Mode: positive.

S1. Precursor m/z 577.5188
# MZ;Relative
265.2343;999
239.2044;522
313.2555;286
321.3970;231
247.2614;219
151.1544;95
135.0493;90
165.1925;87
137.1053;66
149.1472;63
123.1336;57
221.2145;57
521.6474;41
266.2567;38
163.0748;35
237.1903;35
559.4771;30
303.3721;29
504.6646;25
Ion formula C37H69O4+; adduct and structure open. A better scan would help confirm this. Retention 72.0 min.

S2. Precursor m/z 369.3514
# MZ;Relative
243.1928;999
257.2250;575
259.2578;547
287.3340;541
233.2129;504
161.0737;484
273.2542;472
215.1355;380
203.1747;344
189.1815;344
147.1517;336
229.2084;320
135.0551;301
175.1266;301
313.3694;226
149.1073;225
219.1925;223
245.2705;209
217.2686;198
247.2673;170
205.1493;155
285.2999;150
Ion formula probably C27H45+. Much of the strong signal is not assigned to this ion. Retention 72.1 min.

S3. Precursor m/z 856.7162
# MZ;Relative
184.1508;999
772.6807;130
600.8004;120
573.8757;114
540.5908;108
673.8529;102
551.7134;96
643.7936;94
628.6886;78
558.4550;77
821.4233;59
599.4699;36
Ion formula probably C50H99NO7P+. A better scan would help confirm this. Retention 72.1 min.

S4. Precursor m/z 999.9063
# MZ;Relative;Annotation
981.8738;999;C63H115NO6+•
917.9049;203;C59H117N2O4+ loss of C4H2O2
699.4580;198;
954.7496;182;
714.7943;170;
591.5861;169;C43H75+
929.8121;168;
649.7205;156;C45H93O+
939.8303;153;
963.4329;137;
889.8848;134;C61H113N2O+
777.8712;133;
942.9220;119;
561.5873;119;
911.5798;115;
717.4972;112;
687.7228;109;
886.9032;109;
411.3278;106;C28H43O2+
737.7195;100;C51H93O2+
936.1833;95;
557.4429;90;
Ion formula probably C63H119N2O6+. Another ion of the same compound would help confirm this. (p = 0.74). Retention 72.1 min.

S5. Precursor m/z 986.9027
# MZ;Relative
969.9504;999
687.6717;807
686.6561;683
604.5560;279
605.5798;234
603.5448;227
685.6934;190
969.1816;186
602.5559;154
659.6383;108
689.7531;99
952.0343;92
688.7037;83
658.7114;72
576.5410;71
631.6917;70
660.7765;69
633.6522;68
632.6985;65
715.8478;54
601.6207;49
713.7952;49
Ion formula probably C63H118NO6+. The selected precursor is its M+2 isotope peak. Retention 72.1 min.

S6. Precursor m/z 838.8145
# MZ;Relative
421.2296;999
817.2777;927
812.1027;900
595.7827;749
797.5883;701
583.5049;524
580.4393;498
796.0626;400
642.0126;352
Ion formula probably C53H106NO5+. The selected precursor is its M+2 isotope peak. Retention 72.2 min.

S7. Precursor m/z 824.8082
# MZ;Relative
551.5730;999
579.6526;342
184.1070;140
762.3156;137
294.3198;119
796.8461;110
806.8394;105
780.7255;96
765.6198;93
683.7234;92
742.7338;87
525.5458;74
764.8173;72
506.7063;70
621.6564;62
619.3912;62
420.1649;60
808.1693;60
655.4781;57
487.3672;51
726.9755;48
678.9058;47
Ion formula probably C52H106NO5+. A better scan would help confirm this. Retention 72.2 min.

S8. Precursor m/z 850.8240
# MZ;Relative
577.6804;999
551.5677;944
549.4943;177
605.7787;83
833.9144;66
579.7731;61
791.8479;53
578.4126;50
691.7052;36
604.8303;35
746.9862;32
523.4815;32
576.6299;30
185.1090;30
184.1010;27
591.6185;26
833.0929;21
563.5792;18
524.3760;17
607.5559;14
Ion formula probably C54H108NO5+. A better scan would help confirm this. Retention 72.2 min.

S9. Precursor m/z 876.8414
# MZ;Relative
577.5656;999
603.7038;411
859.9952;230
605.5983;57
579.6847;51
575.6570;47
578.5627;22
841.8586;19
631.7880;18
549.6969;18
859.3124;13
Ion formula probably C56H110NO5+. A better scan would help confirm this. Retention 72.2 min.

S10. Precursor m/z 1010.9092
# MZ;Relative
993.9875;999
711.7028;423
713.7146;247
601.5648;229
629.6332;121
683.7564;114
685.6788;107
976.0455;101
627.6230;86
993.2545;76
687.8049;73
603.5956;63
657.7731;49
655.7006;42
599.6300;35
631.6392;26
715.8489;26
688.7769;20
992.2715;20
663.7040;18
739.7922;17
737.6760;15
Ion formula probably C65H120NO6+. Retention 72.2 min.

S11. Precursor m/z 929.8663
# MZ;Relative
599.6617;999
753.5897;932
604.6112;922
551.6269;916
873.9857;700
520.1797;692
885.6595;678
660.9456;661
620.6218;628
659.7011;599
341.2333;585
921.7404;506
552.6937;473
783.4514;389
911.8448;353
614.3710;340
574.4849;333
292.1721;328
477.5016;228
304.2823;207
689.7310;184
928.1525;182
Ion formula probably C59H113N2O5+. Another ion of the same compound would help confirm this. Retention 72.2 min.

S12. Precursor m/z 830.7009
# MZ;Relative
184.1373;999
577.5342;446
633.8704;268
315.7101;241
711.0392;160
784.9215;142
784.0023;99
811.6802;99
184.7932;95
Ion formula probably C48H97NO7P+. A better scan would help confirm this. (p = 0.71). Retention 72.3 min.

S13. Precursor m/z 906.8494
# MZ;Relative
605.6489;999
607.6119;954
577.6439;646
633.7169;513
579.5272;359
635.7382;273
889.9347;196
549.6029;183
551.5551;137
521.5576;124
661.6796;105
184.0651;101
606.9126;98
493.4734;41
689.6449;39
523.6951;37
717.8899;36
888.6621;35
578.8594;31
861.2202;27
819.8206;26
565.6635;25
Ion formula C57H112NO6+; adduct and structure open. Retention 72.3 min.

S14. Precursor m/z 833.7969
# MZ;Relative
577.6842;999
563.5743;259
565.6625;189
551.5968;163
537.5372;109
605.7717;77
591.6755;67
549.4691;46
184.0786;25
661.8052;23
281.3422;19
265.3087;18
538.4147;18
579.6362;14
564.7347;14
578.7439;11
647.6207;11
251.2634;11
Ion formula probably C54H105O5+. Another ion of the same compound would help confirm this. Retention 72.3 min.

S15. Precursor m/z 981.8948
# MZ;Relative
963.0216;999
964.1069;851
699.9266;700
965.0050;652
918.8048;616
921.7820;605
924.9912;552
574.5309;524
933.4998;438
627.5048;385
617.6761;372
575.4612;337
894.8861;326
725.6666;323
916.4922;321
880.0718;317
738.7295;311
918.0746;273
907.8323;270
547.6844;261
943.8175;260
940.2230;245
Ion formula probably C63H117N2O5+. Another ion of the same compound would help confirm this. Retention 72.3 min.

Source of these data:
Organism or sample type: Homo sapiens
Instrument: LTQ Orbitrap Velos
Preparation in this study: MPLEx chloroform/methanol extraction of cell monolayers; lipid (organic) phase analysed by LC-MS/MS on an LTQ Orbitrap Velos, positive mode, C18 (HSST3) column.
Material: cultured lung cells, lipid extract
Treatment: mock infection
Extract: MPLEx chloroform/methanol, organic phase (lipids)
Strain: Calu-3
Time: 12 h
Method: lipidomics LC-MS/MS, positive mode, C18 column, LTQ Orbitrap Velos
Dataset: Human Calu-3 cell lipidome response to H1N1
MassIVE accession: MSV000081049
